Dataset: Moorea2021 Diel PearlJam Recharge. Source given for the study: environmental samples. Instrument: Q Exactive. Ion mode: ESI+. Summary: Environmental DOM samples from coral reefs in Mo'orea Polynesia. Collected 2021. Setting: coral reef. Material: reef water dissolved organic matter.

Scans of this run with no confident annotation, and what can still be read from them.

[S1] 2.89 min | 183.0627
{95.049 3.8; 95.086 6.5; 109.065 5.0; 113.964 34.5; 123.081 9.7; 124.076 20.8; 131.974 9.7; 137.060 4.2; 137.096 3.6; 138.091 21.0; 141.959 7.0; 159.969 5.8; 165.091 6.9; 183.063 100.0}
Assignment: Tentative composition C7H12NaO4+. This scan alone may not settle the call.

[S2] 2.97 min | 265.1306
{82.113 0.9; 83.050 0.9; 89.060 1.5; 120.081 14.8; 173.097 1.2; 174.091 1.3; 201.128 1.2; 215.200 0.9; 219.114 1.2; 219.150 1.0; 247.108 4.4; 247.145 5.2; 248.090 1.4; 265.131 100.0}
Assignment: Small ions: 120.081 C8H10N+, 89.060 C4H9O2+, 83.050 C5H7O+. Possible markers: 120.081 (phenylalanine immonium).

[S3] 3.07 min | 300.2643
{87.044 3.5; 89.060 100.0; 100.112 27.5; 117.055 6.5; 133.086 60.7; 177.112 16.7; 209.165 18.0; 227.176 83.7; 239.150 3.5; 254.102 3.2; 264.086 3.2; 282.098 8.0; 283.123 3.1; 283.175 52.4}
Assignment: Small ions: 100.112 C6H14N+, 89.060 C4H9O2+. Possible markers: 89.060 (polyethylene glycol unit).

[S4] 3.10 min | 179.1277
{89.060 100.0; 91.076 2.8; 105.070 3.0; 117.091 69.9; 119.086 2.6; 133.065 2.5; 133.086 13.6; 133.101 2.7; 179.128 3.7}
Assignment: Tentatively 2-[2-(2-Ethoxyethoxy)ethoxy]ethanol, CCOCCOCCOCCO or a related isomer (C8H18O4, [M+H]+). Class: Organooxygen compounds. Confidence 0.56.
Fragment ions: 89.060 C4H9O2+ (C4H10O2 lost); 117.091 C6H13O2+ (C2H6O2 lost); 133.086 C6H13O3+ (C2H6O lost); 179.128 C8H19O4+ precursor
Possible structures for C8H18O4 [M+H]+ (probability): 2-[2-(2-Ethoxyethoxy)ethoxy]ethanol, CCOCCOCCOCCO: 28%; other: 72%

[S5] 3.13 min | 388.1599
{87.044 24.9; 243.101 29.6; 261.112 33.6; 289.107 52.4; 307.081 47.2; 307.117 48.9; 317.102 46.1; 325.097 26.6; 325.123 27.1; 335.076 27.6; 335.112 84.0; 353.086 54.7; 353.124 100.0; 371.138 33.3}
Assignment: Neutral losses: H2O + NH3 to 353.124. Small ions: 87.044 C4H7O2+.

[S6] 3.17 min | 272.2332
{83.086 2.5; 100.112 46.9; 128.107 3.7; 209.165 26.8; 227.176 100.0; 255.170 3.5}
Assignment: Tentative composition C14H30N3O2+. This scan alone may not settle the call. Confidence 0.73.
Fragment ions: 100.112 C6H14N+; 209.165 C12H21N2O+ (C2H9NO lost); 227.176 C12H23N2O2+ (C2H7N lost)

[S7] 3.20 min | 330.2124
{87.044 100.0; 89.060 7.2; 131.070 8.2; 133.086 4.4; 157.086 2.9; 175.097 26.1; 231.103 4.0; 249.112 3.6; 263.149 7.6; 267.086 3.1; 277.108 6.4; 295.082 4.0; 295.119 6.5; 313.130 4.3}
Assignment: Small ions: 89.060 C4H9O2+, 87.044 C4H7O2+.

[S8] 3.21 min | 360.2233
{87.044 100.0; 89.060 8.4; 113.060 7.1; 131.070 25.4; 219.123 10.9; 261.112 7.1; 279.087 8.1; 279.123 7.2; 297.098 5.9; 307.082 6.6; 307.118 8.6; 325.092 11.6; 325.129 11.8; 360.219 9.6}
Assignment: Tentative composition C14H34NO9+. This ion alone may not settle the call. Confidence 0.85.
Fragment ions: 87.044 C4H7O2+; 89.060 C4H9O2+; 113.060 C6H9O2+; 131.070 C6H11O3+; 360.219 C14H34NO9+ precursor
